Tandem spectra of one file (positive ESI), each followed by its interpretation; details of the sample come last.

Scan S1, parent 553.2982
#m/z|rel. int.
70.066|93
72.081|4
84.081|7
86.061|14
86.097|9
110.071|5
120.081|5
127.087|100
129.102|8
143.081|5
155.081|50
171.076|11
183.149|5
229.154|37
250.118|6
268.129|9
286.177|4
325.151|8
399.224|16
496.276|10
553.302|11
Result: By mass alone: 171.076 C7H11N2O3+, 155.081 C7H11N2O2+, 143.081 C6H11N2O2+, 129.102 C6H13N2O+, 127.087 C6H11N2O+, 120.081 C8H10N+, 86.097 C5H12N+, 86.061 C4H8NO+. Energy setting: 35.

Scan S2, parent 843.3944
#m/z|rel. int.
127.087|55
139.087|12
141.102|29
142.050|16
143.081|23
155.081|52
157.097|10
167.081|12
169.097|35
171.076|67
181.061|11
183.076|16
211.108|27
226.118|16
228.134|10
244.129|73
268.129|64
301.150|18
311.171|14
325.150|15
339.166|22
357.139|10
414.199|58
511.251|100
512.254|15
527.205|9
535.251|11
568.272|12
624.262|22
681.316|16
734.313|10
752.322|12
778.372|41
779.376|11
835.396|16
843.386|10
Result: By mass alone: 171.076 C7H11N2O3+, 169.097 C8H13N2O2+, 167.081 C8H11N2O2+, 157.097 C7H13N2O2+, 155.081 C7H11N2O2+, 143.081 C6H11N2O2+, 142.050 C6H8NO3+, 141.102 C7H13N2O+, 139.087 C7H11N2O+, 127.087 C6H11N2O+. Energy setting: 35.

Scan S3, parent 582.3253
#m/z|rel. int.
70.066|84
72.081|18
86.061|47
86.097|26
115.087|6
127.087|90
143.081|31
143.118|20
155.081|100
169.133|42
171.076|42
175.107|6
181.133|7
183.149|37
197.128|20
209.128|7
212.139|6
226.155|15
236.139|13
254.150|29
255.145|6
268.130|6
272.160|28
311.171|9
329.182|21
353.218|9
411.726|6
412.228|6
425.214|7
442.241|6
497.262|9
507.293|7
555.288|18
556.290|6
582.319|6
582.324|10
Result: Likely formula C26H43N7O8 ([M+H]+, ion C26H44N7O8+). Estimated probability 0.89. Energy setting: 35.
Fragment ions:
- 70.066 C4H8N+
- 72.081 C4H10N+
- 86.061 C4H8NO+
- 86.097 C5H12N+
- 115.087 C5H11N2O+
- 127.087 C6H11N2O+
- 143.081 C6H11N2O2+
- 143.118 C7H15N2O+
- 155.081 C7H11N2O2+
- 169.133 C9H17N2O+
- 171.076 C7H11N2O3+
- 181.133 C10H17N2O+
- 183.149 C10H19N2O+
- 197.128 C10H17N2O2+
- 212.139 C10H18N3O2+
- 226.155 C11H20N3O2+
- 236.139 C12H18N3O2+
- 254.150 C12H20N3O3+
- 268.130 C12H18N3O4+
- 272.160 C12H22N3O4+
- 329.182 C14H25N4O5+
- 425.214 C18H29N6O6+
- 442.241 C18H32N7O6+
- 497.262 C23H37N4O8+ (C3H7N3 lost)
- 507.293 C24H39N6O6+ (C2H5NO2 lost)
- 582.319 precursor
- 582.324 precursor
Structure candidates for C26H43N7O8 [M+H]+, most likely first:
- CC(C)C(NC(=O)C1CCCN1C(=O)CN)C(=O)NCC(=O)N1CCCC1C(=O)NC(C(=O)NCC(=O)O)C(C)C (in silico) (0.18)
- not listed (0.82)

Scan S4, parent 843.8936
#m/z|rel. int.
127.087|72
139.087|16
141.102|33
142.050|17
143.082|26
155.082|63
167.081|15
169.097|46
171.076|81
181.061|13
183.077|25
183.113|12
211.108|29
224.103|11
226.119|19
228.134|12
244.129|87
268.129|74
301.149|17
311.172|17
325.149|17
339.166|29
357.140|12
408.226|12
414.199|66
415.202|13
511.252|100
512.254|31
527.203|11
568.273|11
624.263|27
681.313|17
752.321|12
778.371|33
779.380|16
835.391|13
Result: By mass alone: 171.076 C7H11N2O3+, 169.097 C8H13N2O2+, 167.081 C8H11N2O2+, 155.082 C7H11N2O2+, 143.082 C6H11N2O2+, 142.050 C6H8NO3+, 141.102 C7H13N2O+, 139.087 C7H11N2O+, 127.087 C6H11N2O+. Energy setting: 35.

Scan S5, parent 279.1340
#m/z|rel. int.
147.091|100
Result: [M+H]+ of C14H18N2O4; best candidate, uncertain: alpha-ribazole, Cc1cc2ncn(C3OC(CO)C(O)C3O)c2cc1C. Estimated probability 0.54. Energy setting: 35.
Fragment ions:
- 147.091 C9H11N2+
Structure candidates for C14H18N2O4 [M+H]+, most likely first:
- alpha-ribazole, Cc1cc2ncn(C3OC(CO)C(O)C3O)c2cc1C (0.54)
- not listed (0.46)

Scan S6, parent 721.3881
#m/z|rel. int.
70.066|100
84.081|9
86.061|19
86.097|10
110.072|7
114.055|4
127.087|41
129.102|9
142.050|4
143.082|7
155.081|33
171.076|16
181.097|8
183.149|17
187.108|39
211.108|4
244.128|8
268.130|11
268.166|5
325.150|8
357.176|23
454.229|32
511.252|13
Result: Tentative composition C33H53N8O10+. Estimated probability 0.59. Energy setting: 35.
Fragment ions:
- 70.066 C4H8N+
- 84.081 C5H10N+
- 86.061 C4H8NO+
- 86.097 C5H12N+
- 110.072 C5H8N3+
- 114.055 C5H8NO2+
- 127.087 C6H11N2O+
- 129.102 C6H13N2O+
- 142.050 C6H8NO3+
- 143.082 C6H11N2O2+
- 155.081 C7H11N2O2+
- 171.076 C7H11N2O3+
- 181.097 C9H13N2O2+
- 183.149 C10H19N2O+
- 187.108 C8H15N2O3+
- 211.108 C10H15N2O3+
- 268.130 C12H18N3O4+
- 268.166 C13H22N3O3+
- 357.176 C14H29O10+
- 454.229 C20H32N5O7+
- 511.252 C22H35N6O8+

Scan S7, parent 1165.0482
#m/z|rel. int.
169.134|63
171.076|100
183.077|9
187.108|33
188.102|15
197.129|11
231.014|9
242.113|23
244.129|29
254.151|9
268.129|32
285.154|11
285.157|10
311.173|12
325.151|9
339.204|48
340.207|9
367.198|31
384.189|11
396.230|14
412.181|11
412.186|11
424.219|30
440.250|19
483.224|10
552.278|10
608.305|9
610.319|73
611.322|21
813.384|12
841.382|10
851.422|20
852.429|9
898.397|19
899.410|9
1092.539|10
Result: By mass alone: 171.076 C7H11N2O3+, 169.134 C9H17N2O+. Energy setting: 35.

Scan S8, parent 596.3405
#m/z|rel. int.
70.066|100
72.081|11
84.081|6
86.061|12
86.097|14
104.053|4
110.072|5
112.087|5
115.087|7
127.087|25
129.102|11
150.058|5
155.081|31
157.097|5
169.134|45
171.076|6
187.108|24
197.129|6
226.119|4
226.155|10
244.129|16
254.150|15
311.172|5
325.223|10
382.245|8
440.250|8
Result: Tentative composition C27H46N7O8+. This spectrum alone may not be enough to confirm it. Estimated probability 0.71. Energy setting: 35.
Fragment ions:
- 70.066 C4H8N+
- 72.081 C4H10N+
- 84.081 C5H10N+
- 86.061 C4H8NO+
- 86.097 C5H12N+
- 110.072 C5H8N3+
- 112.087 C5H10N3+
- 115.087 C5H11N2O+
- 127.087 C6H11N2O+
- 129.102 C6H13N2O+
- 155.081 C7H11N2O2+
- 157.097 C7H13N2O2+
- 169.134 C9H17N2O+
- 171.076 C7H11N2O3+
- 187.108 C8H15N2O3+
- 197.129 C10H17N2O2+
- 226.119 C10H16N3O3+
- 226.155 C11H20N3O2+
- 244.129 C10H18N3O4+
- 254.150 C12H20N3O3+
- 311.172 C14H23N4O4+
- 382.245 C18H32N5O4+

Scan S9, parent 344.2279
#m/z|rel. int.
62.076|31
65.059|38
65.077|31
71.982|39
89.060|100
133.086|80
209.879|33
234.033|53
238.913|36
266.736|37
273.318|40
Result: [M+NH4]+ of C14H30O8; best candidate, uncertain: heptaethylene glycol, OCCOCCOCCOCCOCCOCCOCCO. Some main peaks are unassigned, so the spectrum may be mixed. Energy setting: 35.

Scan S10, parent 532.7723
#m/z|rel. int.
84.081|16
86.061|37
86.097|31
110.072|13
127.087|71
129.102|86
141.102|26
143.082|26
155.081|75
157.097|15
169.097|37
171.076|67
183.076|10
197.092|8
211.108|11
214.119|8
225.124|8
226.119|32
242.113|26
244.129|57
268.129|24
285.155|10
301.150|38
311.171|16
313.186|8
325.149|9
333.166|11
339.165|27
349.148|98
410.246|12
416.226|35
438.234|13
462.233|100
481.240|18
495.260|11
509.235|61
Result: By mass alone: 171.076 C7H11N2O3+, 169.097 C8H13N2O2+, 155.081 C7H11N2O2+, 143.082 C6H11N2O2+, 141.102 C7H13N2O+, 129.102 C6H13N2O+, 127.087 C6H11N2O+, 110.072 C5H8N3+, 86.097 C5H12N+, 86.061 C4H8NO+, 84.081 C5H10N+. Often a marker: 86.097 (leucine or isoleucine immonium), 84.081 (lysine or pipecolate immonium); isomers are possible. Energy setting: 35.

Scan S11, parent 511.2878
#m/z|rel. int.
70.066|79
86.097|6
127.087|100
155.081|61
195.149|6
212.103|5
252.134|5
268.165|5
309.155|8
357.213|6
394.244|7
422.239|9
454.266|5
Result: Likely formula C23H38N6O7 ([M+H]+, ion C23H39N6O7+). Class: Polypeptides. Estimated probability 0.80. Energy setting: 35.
Fragment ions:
- 70.066 C4H8N+
- 86.097 C5H12N+
- 127.087 C6H11N2O+
- 155.081 C7H11N2O2+
- 195.149 C11H19N2O+
- 212.103 C9H14N3O3+
- 252.134 C12H18N3O3+
- 268.165 C13H22N3O3+
- 309.155 C14H21N4O4+
- 357.213 C16H29N4O5+
- 394.244 C19H32N5O4+
- 422.239 C20H32N5O5+ (C3H7NO2 lost)
- 454.266 C21H36N5O6+ (C2H3NO lost)

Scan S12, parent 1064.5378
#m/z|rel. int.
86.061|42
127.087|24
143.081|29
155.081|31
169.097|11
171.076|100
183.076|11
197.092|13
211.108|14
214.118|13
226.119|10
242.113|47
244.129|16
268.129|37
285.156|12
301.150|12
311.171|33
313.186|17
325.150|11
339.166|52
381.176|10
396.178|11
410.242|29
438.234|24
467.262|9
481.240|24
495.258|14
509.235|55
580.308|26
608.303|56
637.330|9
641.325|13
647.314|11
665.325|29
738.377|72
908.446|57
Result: By mass alone: 171.076 C7H11N2O3+, 169.097 C8H13N2O2+, 155.081 C7H11N2O2+, 143.081 C6H11N2O2+, 127.087 C6H11N2O+, 86.061 C4H8NO+. Energy setting: 35.

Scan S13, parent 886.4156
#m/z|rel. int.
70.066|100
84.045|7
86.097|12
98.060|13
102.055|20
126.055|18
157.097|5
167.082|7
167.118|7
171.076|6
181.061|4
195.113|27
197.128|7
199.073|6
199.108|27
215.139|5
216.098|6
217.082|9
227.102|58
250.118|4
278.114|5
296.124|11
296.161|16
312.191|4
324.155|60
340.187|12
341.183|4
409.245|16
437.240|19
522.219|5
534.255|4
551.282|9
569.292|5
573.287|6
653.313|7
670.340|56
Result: By mass alone: 171.076 C7H11N2O3+, 167.118 C9H15N2O+, 167.082 C8H11N2O2+, 157.097 C7H13N2O2+, 126.055 C6H8NO2+, 102.055 C4H8NO2+, 98.060 C5H8NO+, 86.097 C5H12N+, 84.045 C4H6NO+. Energy setting: 35.

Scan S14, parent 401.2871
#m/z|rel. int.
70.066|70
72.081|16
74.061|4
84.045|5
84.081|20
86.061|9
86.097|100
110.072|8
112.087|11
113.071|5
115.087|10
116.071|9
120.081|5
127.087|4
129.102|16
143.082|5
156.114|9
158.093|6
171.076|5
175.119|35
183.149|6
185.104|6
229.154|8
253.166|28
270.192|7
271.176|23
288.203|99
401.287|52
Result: [M+H]+ of C18H36N6O4; a weak lead is Ile-Arg-Leu, CCC(C)C(N)C(=O)NC(CCCN=C(N)N)C(=O)NC(CC(C)C)C(=O)O or something close to it. Estimated probability 0.52. Energy setting: 35.
Fragment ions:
- 70.066 C4H8N+
- 72.081 C4H10N+
- 74.061 C3H8NO+
- 84.045 C4H6NO+
- 84.081 C5H10N+
- 86.061 C4H8NO+
- 86.097 C5H12N+
- 110.072 C5H8N3+
- 112.087 C5H10N3+
- 113.071 C5H9N2O+
- 115.087 C5H11N2O+
- 116.071 C5H10NO2+
- 120.081 C8H10N+
- 127.087 C6H11N2O+
- 129.102 C6H13N2O+
- 143.082 C6H11N2O2+
- 156.114 C7H14N3O+
- 158.093 C6H12N3O2+
- 171.076 C7H11N2O3+
- 175.119 C6H15N4O2+
- 183.149 C10H19N2O+
- 185.104 C7H13N4O2+
- 229.154 C11H21N2O3+
- 253.166 C12H21N4O2+
- 270.192 C12H24N5O2+
- 271.176 C12H23N4O3+
- 288.203 C12H26N5O3+
- 401.287 precursor

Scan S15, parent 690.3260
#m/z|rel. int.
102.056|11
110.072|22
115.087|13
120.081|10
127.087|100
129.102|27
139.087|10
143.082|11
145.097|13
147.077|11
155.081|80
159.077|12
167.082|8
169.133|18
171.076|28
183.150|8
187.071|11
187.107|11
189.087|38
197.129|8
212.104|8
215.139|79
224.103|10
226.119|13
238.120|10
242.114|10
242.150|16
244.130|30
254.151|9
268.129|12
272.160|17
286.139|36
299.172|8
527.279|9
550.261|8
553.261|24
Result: By mass alone: 171.076 C7H11N2O3+, 167.082 C8H11N2O2+, 159.077 C6H11N2O3+, 155.081 C7H11N2O2+, 147.077 C5H11N2O3+, 145.097 C6H13N2O2+, 143.082 C6H11N2O2+, 139.087 C7H11N2O+, 129.102 C6H13N2O+, 127.087 C6H11N2O+, 120.081 C8H10N+, 115.087 C5H11N2O+, 110.072 C5H8N3+. Often a marker: 110.072 (histidine immonium); isomers are possible. Ranked ion formulas (unconfirmed): C31H52N3O12S+ 0.13. Energy setting: 35.

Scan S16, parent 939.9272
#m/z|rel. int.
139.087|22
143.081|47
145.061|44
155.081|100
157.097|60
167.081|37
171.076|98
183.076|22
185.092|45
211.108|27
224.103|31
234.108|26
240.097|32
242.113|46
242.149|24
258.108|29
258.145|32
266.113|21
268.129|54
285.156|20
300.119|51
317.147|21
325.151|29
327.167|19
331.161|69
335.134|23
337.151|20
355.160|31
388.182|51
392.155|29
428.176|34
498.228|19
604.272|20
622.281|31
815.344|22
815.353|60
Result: By mass alone: 171.076 C7H11N2O3+, 167.081 C8H11N2O2+, 157.097 C7H13N2O2+, 155.081 C7H11N2O2+, 145.061 C5H9N2O3+, 143.081 C6H11N2O2+, 139.087 C7H11N2O+. Energy setting: 35.
